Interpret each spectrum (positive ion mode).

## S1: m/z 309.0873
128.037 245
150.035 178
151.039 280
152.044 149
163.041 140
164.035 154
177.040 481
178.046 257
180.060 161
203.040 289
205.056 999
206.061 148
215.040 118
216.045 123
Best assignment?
Composition C17H13N2O4+; not identified further. This scan alone may not settle the call. Much of the strong signal is not assigned to this ion. Eluted at 1.6 min.

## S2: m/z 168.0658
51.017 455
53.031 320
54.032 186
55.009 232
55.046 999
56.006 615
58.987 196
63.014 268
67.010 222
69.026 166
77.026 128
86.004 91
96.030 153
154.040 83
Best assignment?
Tentative composition C8H10NO3+. This scan alone may not settle the call. Much of the strong signal is not assigned to this ion. Eluted at 1.5 min.

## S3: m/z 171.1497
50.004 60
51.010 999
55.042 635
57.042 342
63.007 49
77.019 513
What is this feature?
Likely formula C9H18N2O ([M+H]+, ion C9H19N2O+). This scan alone may not settle the call. Eluted at 1.5 min.
Chance of each structure for C9H18N2O [M+H]+: 24% 3-Cyclohexyl-1,1-dimethylurea, CN(C)C(=O)NC1CCCCC1; 76% other

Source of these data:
Organism: Antarctic bacteria
MS platform: Agilent QTOF
Preparation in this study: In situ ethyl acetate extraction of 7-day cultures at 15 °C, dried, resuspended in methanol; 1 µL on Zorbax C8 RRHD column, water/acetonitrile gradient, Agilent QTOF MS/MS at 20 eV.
Sample: medium: YES; treatment: lipopolysaccharide (LPS)
Dataset: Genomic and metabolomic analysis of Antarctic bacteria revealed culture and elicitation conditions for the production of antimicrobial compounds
